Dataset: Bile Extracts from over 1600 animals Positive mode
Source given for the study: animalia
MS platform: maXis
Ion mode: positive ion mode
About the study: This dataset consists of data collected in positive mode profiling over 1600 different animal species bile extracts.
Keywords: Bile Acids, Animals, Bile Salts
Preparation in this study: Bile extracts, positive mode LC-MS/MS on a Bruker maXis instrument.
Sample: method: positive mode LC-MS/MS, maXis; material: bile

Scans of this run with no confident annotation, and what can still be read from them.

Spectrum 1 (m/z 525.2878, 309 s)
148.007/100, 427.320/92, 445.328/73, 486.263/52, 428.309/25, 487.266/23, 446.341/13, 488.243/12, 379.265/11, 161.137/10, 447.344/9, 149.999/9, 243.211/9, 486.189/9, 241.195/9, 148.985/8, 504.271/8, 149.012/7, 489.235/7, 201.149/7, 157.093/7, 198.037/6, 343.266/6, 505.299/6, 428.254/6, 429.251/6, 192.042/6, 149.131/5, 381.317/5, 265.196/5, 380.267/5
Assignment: Likely formula C26H46O7S ([M+Na]+, ion C26H46NaO7S+). Likely class: Steroids and steroid derivatives. This scan alone may not settle the call. Confidence 0.90.
Annotated peaks: 161.137 C9H21S+ | 201.149 C11H21O3+ | 241.195 C18H25+ | 243.211 C18H27+ | 343.266 C20H39O2S+ | 427.320 C26H44NaO3+ loss of H2O4S | 445.328 C26H46NaO4+ loss of SO3

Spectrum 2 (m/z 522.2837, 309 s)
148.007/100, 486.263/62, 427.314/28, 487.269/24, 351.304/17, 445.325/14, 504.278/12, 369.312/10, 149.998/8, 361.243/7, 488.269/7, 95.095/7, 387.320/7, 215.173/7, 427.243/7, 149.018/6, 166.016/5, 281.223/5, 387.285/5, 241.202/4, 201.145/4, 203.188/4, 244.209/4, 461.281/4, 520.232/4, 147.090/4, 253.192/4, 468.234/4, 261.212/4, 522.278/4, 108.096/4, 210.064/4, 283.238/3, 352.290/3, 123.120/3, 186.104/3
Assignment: Likely Taurochenodeoxycholic acid, CC(CCC(=O)NCCS(=O)(=O)O)C1CCC2C3C(O)CC4CC(O)CCC4(C)C3CCC12C or a close isomer (C26H45NO6S, [M+Na]+). Confidence 0.83.
Possible structures for C26H45NO6S [M+Na]+ (probability): Taurodeoxycholic acid, CC(CCC(=O)NCCS(=O)(=O)O)C1CCC2C3CCC4CC(O)CCC4(C)C3CC(O)C12C (0.20) | Taurochenodeoxycholic acid, CC(CCC(=O)NCCS(=O)(=O)O)C1CCC2C3C(O)CC4CC(O)CCC4(C)C3CCC12C (0.07) | none of these (0.73)
Annotated peaks: 148.007 C4H6NO3S+ | 149.998 C5H5NNaOS+ | 166.016 C4H8NO4S+ | 369.312 C24H42NaO+ | 387.320 C24H44NaO2+ | 427.314 C26H44NaO3+ loss of HNO3S | 504.278 C26H43NNaO5S+ loss of H2O

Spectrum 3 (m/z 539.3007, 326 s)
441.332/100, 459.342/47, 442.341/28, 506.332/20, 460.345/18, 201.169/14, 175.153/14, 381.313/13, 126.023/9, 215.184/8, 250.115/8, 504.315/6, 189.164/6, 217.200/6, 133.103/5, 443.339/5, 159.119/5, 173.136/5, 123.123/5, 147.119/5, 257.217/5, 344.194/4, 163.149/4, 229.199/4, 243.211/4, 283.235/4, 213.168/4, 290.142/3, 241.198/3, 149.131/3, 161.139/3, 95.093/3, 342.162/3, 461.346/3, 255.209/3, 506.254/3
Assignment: Likely formula C27H48O7S ([M+Na]+, ion C27H48NaO7S+). Likely class: Steroids and steroid derivatives. Confidence 0.89.
Annotated peaks: 147.119 C8H19S+ | 159.119 C9H19S+ | 163.149 C12H19+ | 173.136 C10H21S+ | 175.153 C10H23S+ | 189.164 C14H21+ | 201.169 C12H25S+ | 215.184 C13H27S+ | 217.200 C13H29S+ | 229.199 C14H29S+ | 441.332 C27H46NaO3+ loss of H2O4S | 459.342 C27H48NaO4+ loss of SO3

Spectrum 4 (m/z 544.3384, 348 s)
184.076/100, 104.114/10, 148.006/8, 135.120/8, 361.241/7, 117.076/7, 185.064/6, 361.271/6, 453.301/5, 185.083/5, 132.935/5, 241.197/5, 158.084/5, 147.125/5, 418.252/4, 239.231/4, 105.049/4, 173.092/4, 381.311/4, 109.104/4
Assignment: Tentative composition C28H51NO7P+. Likely class: Glycerophospholipids. Confidence 0.56.
Annotated peaks: 184.076 C12H10NO+ | 361.271 C23H37O3+

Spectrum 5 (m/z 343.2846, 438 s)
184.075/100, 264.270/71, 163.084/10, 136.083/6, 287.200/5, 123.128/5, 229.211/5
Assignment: Ranked ion formulas (unconfirmed): C21H35N4+ (60% of fragment height). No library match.

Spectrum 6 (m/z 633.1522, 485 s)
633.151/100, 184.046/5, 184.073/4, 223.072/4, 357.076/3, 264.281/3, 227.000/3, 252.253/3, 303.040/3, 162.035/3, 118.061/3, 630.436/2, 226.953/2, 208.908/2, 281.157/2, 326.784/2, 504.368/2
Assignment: Likely siloxane background ion. This scan alone may not settle the call. Confidence 0.93.

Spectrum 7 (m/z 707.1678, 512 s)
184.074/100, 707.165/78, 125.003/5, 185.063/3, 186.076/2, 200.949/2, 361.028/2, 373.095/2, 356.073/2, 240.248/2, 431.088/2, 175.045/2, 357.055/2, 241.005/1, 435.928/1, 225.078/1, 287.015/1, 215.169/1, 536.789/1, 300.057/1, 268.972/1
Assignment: Likely siloxane background ion. This scan alone may not settle the call. Confidence 0.93.

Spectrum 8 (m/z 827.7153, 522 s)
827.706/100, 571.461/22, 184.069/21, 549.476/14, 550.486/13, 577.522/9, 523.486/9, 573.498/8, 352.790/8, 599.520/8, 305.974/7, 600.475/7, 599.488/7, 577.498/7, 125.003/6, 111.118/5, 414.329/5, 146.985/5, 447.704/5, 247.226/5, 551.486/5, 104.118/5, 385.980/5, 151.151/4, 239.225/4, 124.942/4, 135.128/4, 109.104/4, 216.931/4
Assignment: By mass alone: 111.118 C8H15+, 104.118 C4H14N3+. No confident formula. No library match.

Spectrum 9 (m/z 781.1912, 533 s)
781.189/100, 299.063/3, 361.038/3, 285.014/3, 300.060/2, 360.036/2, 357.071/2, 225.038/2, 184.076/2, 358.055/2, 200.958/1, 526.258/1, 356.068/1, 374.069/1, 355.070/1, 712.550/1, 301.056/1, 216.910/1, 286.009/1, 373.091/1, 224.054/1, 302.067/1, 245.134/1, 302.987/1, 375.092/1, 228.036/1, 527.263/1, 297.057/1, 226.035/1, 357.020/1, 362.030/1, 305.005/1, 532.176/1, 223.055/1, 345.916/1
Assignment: Likely siloxane background ion. This scan alone may not settle the call. Confidence 0.93.

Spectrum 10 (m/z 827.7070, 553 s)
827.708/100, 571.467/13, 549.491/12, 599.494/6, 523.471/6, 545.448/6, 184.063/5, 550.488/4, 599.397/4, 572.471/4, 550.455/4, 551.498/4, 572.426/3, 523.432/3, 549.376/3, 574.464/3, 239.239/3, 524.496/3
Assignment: Likely formula C51H96O6 ([M+Na]+, ion C51H96NaO6+). Confidence 0.73.
Annotated peaks: 545.448 C33H62NaO4+ | 549.491 C35H65O4+ | 571.467 C35H64NaO4+ | 827.708 C51H96NaO6+ precursor

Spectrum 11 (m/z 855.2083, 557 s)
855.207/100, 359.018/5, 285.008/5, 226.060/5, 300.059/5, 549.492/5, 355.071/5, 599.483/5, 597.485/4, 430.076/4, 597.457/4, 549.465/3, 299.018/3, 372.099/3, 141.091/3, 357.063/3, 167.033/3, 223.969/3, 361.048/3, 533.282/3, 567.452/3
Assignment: Tentative composition C42H40NaO18+. This scan alone may not settle the call. Confidence 0.74.
Annotated peaks: 141.091 C8H13O2+ | 855.207 C42H40NaO18+ precursor

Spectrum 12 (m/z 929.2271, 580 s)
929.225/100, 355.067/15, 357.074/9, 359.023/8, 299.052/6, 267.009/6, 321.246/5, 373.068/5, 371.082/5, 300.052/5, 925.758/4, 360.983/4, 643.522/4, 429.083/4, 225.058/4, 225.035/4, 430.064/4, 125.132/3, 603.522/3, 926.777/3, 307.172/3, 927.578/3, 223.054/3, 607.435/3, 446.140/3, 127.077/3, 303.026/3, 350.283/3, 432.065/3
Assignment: Likely siloxane background ion. This scan alone may not settle the call. Confidence 0.93.

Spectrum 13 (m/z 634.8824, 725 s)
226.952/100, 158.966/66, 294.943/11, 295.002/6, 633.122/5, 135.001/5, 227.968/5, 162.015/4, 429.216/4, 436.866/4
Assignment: Likely inorganic or metal-containing ion. Confidence 0.80.

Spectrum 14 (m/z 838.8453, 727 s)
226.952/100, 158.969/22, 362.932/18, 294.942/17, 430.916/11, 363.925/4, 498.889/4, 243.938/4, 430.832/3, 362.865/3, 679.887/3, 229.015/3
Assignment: Probably not a sample metabolite as such: salt cluster ion, C12H8O20F6Na11+. Confidence 0.89.

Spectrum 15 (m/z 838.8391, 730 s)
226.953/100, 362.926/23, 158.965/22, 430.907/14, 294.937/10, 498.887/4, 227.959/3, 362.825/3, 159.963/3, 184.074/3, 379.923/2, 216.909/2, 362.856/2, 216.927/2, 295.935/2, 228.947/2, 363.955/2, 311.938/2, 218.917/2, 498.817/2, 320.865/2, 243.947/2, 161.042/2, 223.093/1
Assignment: Probably not a sample metabolite as such: salt cluster ion, C12H8O20F6Na11+. Confidence 0.89.

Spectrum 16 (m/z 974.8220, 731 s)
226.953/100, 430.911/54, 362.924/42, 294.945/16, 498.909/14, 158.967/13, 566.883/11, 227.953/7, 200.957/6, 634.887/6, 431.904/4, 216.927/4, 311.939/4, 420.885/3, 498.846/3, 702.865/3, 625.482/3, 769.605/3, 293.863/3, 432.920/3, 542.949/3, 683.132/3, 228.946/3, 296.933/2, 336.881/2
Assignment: Tentative composition C63H108NO6+. This scan alone may not settle the call. Some main peaks are unassigned, so the spectrum may be mixed.

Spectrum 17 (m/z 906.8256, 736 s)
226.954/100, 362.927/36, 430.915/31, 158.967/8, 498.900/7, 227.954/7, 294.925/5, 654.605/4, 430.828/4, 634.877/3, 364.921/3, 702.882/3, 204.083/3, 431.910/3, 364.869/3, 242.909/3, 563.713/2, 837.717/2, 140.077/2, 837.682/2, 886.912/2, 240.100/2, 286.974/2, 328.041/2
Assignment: Probably not a sample metabolite as such: salt cluster ion, C13H13O26Na14+. Confidence 0.90.

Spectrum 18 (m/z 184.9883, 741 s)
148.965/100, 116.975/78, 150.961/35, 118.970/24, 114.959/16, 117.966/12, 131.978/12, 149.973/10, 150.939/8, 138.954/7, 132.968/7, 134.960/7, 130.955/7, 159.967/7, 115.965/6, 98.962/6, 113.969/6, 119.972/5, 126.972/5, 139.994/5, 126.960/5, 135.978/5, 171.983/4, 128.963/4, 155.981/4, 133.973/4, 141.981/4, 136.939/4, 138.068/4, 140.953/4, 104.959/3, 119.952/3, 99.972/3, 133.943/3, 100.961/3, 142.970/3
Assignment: Likely inorganic or metal-containing ion. Confidence 0.80.
